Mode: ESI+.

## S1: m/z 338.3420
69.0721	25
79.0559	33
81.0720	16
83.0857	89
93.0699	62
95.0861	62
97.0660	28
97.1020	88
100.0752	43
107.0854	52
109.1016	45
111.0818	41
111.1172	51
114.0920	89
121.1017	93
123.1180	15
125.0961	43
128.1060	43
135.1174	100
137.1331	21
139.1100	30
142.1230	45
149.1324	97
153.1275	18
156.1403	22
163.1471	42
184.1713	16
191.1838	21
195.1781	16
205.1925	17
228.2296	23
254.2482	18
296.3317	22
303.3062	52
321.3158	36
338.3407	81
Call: A weak lead: FA 22:1 amide, C22H43NO, [M+H]+. Estimated probability 0.97. RT 9.8 min.
Peaks: 83.0857 C6H11+; 93.0699 C7H9+; 95.0861 C7H11+; 97.1020 C7H13+; 100.0752 C5H10NO+; 107.0854 C8H11+; 109.1016 C8H13+; 111.1172 C8H15+; 114.0920 C6H12NO+; 121.1017 C9H13+; 123.1180 C9H15+; 125.0961 C8H13O+; 135.1174 C10H15+; 137.1331 C10H17+; 142.1230 C8H16NO+ loss of C14H28; 149.1324 C11H17+ loss of C11H27NO; 153.1275 C10H17O+ loss of C12H27N; 254.2482 C16H32NO+ loss of C6H12; 296.3317 C20H42N+ loss of C2H2O; 303.3062 C22H39+ loss of H2O + NH3; 321.3158 C22H41O+ loss of NH3; 338.3407 C22H44NO+ precursor

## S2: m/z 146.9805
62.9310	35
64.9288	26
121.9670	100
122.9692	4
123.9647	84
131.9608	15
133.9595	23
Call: Likely inorganic or metal-containing ion. Estimated probability 0.80. RT 13.1 min.

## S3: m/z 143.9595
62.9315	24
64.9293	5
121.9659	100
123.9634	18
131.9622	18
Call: Likely inorganic or metal-containing ion. Estimated probability 0.80. RT 12.7 min.

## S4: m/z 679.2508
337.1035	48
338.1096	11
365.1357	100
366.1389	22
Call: Formula candidates: C35H39N2O12+ (score 0.26, explains 100%). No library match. RT 8.8 min.

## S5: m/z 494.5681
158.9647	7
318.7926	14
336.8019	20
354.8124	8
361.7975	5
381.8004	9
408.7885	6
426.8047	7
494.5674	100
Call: Likely inorganic or metal-containing ion. Estimated probability 0.80. RT 11.2 min.

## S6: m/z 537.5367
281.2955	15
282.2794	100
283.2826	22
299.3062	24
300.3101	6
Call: Tentatively N-[2-(hexadecanoylamino)ethyl]hexadecanamide, CCCCCCCCCCCCCCCC(=O)NCCNC(=O)CCCCCCCCCCCCCCC or a related isomer (C34H68N2O2, [M+H]+). Likely class: Fatty Acyls. Estimated probability 0.68. RT 12.0 min.
Structure candidates for C34H68N2O2 [M+H]+, most likely first: 68% N-[2-(hexadecanoylamino)ethyl]hexadecanamide, CCCCCCCCCCCCCCCC(=O)NCCNC(=O)CCCCCCCCCCCCCCC; 32% other
Peaks: 281.2955 C18H37N2+; 282.2794 C18H36NO+; 299.3062 C18H39N2O+

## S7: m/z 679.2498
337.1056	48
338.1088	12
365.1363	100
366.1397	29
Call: Formula candidates: C27H43N4O14S+ (score 0.11, explains 94%). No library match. RT 8.6 min.

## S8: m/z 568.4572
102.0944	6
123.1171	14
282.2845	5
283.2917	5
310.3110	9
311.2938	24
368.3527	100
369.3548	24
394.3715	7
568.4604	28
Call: Likely formula C33H61NO6 ([M+H]+, ion C33H62NO6+). Estimated probability 0.84. RT 8.6 min.
Structure candidates for C33H61NO6 [M+H]+, most likely first: 21% CCCCCCCCCCCCCCCCCC(=O)OCCN1C(C)(C)CC(OC(=O)CCC(=O)O)CC1(C)C (in silico); 79% other
Peaks: 123.1171 C9H15+; 310.3110 C20H40NO+; 368.3527 C23H46NO2+; 568.4604 C33H62NO6+ precursor

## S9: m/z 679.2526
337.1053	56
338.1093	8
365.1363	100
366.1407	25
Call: Formula candidates: C33H44O13P+ (score 0.28, explains 95%); C38H40NaO10+ (score 0.20, explains 95%). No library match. RT 11.7 min.

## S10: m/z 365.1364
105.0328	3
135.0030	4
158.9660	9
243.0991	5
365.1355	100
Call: Ion formula probably C20H22NaO5+. RT 12.4 min.

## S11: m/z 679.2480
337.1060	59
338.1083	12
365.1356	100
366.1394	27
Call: Formula candidates: C33H40N2NaO12+ (score 0.31, explains 94%). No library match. RT 11.2 min.

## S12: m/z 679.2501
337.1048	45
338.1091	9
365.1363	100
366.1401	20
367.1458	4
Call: Formula candidates: C35H39N2O12+ (score 0.25, explains 90%). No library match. RT 10.6 min.

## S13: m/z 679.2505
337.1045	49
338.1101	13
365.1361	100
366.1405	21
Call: Formula candidates: C35H39N2O12+ (score 0.23, explains 95%). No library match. RT 12.2 min.

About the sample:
Source given for the study: food fermentation metagenome
MS platform: maXis
Preparation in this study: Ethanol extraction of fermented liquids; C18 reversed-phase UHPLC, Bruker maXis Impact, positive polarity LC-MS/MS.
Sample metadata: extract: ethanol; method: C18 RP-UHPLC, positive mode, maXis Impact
Project: GFOP - Food - Plate3 fermentedLQ
